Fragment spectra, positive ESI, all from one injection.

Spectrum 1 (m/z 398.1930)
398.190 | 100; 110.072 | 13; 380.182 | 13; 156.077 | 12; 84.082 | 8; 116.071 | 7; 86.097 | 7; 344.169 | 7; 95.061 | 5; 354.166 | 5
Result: Tentative formulas, best first: C18H28N3O7+ (score 0.81, explains 86%). The first would be C18H27N3O7 as [M+H]+. Under C18H28N3O7+: fragment formulas: 380.182 C18H26N3O6+, 354.166 C16H24N3O6+, 156.077 C6H10N3O2+, 116.071 C5H10NO2+, 110.072 C5H8N3+, 95.061 C5H7N2+, 86.097 C5H12N+, 84.082 C5H10N+. Mass differences fit H2O to 380.182. Eluted at 185 s.

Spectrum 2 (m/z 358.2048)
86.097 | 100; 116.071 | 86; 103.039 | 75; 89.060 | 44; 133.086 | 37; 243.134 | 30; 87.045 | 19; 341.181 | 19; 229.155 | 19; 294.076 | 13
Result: Tentative formulas, best first: C18H32NO4S+ (score 0.74, explains 71%). Under C18H32NO4S+: main product ions: 116.071 C5H10NO2+, 103.039 C4H7O3+, 87.045 C4H7O2+, 86.097 C5H12N+. Eluted at 190 s.

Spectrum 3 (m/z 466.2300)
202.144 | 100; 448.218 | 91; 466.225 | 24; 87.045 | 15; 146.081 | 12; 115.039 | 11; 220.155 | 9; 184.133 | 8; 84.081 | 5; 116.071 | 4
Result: Tentative formulas, best first: C20H36NO11+ (score 0.64, explains 91%). The first would be C20H35NO11 as [M+H]+. Under C20H36NO11+: peaks explained: 448.218 C20H34NO10+, 220.155 C10H22NO4+, 202.144 C10H20NO3+, 184.133 C10H18NO2+, 146.081 C6H12NO3+, 116.071 C5H10NO2+, 115.039 C5H7O3+, 87.045 C4H7O2+, 84.081 C5H10N+. Eluted at 191 s.

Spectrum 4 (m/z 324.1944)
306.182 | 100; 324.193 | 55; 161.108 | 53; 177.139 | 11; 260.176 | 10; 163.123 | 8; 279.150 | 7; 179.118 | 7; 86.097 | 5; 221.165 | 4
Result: Low-mass fragments fit 163.123 C10H15N2+, 161.108 C10H13N2+. Eluted at 193 s.

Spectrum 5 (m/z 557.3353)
557.335 | 100 <C30H45N4O6+ precursor>; 191.071 | 66 <C11H11O3+>; 112.113 | 23 <C7H14N+>; 129.139 | 19 <C7H17N2+>; 248.128 | 16 <C14H18NO3+>; 393.247 | 10 <C29H31N+•>; 319.202 | 7 <C18H27N2O3+>; 84.081 | 6 <C5H10N+>; 378.240 | 6 <C20H32N3O4+>; 151.076 | 6 <C9H11O2+>
Result: Best ion formula, uncertain: C30H45N4O6+. Confidence 0.56. Eluted at 194 s.

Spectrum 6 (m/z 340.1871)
181.097 | 100 <C9H13N2O2+>; 108.045 | 21 <C6H6NO+>; 209.092 | 10 <C10H13N2O3+>; 126.055 | 10 <C6H8NO2+>; 227.103 | 6 <C10H15N2O4+>; 86.097 | 6 <C5H12N+>; 124.040 | 6 <C6H6NO2+>; 322.172 | 5; 163.087 | 4 <C9H11N2O+>; 137.071 | 4
Result: C16H26N3O5+; most likely C16H25N3O5 as [M+H]+. No structure assigned. Confidence 0.76. Eluted at 198 s.

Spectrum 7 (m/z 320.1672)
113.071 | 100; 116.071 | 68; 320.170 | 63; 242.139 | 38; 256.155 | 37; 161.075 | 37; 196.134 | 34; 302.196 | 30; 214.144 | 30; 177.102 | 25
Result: Low-mass fragments fit 116.071 C5H10NO2+, 113.071 C5H9N2O+. Eluted at 198 s.

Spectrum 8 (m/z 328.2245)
169.134 | 100 <C9H17N2O+>; 241.155 | 49 <C12H21N2O3+ loss of C4H9NO>; 197.129 | 49 <C10H17N2O2+>; 130.087 | 37 <C6H12NO2+>; 328.221 | 29 <C16H30N3O4+ precursor>; 116.071 | 27 <C5H10NO2+>; 86.097 | 19 <C5H12N+>; 215.139 | 15 <C10H19N2O3+>; 255.171 | 13 <C13H23N2O3+ loss of C3H7NO>; 103.039 | 11 <C4H7O3+>
Result: C16H30N3O4+; most likely C16H29N3O4 as [M+H]+. No structure assigned. Confidence 0.85. Eluted at 198 s.

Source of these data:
Source: Mus musculus
MS platform: Q Exactive
Preparation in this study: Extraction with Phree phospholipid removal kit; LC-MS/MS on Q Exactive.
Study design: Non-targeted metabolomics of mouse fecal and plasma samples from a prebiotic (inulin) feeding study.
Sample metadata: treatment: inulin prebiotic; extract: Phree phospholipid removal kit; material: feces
Dataset: Plasma and Fecal Samples
Keywords: metabolomics, plasma
